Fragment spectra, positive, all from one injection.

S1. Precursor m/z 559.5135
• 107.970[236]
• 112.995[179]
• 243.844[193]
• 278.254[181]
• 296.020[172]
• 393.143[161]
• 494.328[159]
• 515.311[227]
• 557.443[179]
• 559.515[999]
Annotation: Best ion formula, uncertain: C34H68N2NaO2+. Another ion of the same compound would help confirm this. Much of the strong signal is not assigned to this ion. tR 644 s.

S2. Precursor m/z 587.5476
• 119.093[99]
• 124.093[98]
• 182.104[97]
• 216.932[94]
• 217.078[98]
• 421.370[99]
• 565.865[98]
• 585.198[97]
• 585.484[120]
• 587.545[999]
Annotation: Best ion formula, uncertain: C36H72N2NaO2+. Another ion of the same compound would help confirm this. tR 651 s.

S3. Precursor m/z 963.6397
• 117.103[70] "C5H13N2O+"
• 341.303[218]
• 421.266[84]
• 464.314[246]
• 465.313[144]
• 482.323[999] "C23H49NO7P+"
• 483.325[399]
• 483.384[69]
• 504.305[132]
• 526.287[75]
Annotation: The ion is C46H97N2O14P2+. This scan alone may not settle the call. Confidence 0.93. tR 445 s.

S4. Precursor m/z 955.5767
• 104.115[193]
• 337.274[317] "C21H37O3+"
• 338.291[219]
• 417.230[193]
• 460.287[230]
• 478.291[999]
• 479.298[409]
• 480.294[190]
• 520.341[202]
• 529.665[193]
Annotation: Best ion formula, uncertain: C46H89N2O14P2+. This scan alone may not settle the call. Confidence 0.81. tR 394 s.

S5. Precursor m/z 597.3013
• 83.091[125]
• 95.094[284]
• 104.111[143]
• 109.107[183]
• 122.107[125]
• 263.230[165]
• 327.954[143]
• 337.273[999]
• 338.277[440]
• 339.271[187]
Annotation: Best ion formula, uncertain: C27H50O12P+. This scan alone may not settle the call. tR 379 s.

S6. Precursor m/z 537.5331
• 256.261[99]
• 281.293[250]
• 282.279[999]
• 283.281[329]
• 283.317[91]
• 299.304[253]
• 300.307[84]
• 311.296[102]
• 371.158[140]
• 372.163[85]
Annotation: Best ion formula, uncertain: C34H69N2O2+. This scan alone may not settle the call. tR 644 s.

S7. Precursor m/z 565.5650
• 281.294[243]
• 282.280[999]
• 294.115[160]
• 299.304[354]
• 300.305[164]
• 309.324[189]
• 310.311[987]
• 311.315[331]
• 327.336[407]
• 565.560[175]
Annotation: Best ion formula, uncertain: C36H73N2O2+. tR 659 s.

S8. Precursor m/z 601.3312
• 98.988[209]
• 109.110[127]
• 165.091[110] "C10H13O2+"
• 173.023[190]
• 261.032[103]
• 335.128[136]
• 341.304[999] "C21H41O3+"
• 341.368[115]
• 342.304[444]
• 408.987[118]
Annotation: Tentatively the lipid LPI 18:0 (C27H53O12P, [M+H]+). This scan alone may not settle the call. Confidence 0.65. tR 439 s.

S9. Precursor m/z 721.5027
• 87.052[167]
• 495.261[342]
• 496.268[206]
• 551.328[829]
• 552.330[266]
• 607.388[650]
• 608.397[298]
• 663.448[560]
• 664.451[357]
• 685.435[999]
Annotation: Best ion formula, uncertain: C44H70N2O4P+. Another ion of the same compound would help confirm this. tR 611 s.

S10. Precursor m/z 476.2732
• 120.971[201]
• 195.005[138]
• 313.273[479] "C19H37O3+ (C2H7NNaO4P lost)"
• 314.275[160]
• 354.262[108] "C18H37NNaO4+ (C3H7O3P lost)"
• 415.224[163]
• 433.231[999] "C19H39NaO7P+ (C2H5N lost)"
• 434.229[314] "C18H38NNaO7P+ (C3H6 lost)"
• 434.329[114]
• 471.192[103]
Annotation: Probably LPE 16:0, C21H44NO7P, as [M+Na]+. Confidence 0.75. tR 405 s.

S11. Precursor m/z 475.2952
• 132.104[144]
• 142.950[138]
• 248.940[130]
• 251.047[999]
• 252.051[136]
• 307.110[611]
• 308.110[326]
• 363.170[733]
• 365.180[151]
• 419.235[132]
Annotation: The ion is C28H44O4P+. This scan alone may not settle the call. Much of the strong signal is not assigned to this ion. tR 520 s.

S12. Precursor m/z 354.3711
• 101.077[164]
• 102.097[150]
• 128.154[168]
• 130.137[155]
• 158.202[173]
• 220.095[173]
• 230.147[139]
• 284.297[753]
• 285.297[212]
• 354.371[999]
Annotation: Best ion formula, uncertain: C23H48NO+. This scan alone may not settle the call. Much of the strong signal is not assigned to this ion. tR 621 s.

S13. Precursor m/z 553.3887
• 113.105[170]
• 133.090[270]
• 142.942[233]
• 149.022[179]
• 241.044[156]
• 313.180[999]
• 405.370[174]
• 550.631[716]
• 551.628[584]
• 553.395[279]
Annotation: Best ion formula, uncertain: C33H54NaO5+. This scan alone may not settle the call. Much of the strong signal is not assigned to this ion. tR 663 s.

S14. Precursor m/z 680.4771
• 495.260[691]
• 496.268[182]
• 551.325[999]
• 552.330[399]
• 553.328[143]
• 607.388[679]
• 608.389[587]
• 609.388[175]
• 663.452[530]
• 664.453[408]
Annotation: Best ion formula, uncertain: C42H67NO4P+. This scan alone may not settle the call. tR 608 s.

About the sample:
Species: Mus musculus
Acquired on: maXis
Material: duodenum tissue
Method: C18 reverse phase, ESI positive, maXis impact HD
Genotype: germ free
Extract: methanol-water (7:3)
Study: GF vs. SPF Mouse Duodenum
Accession: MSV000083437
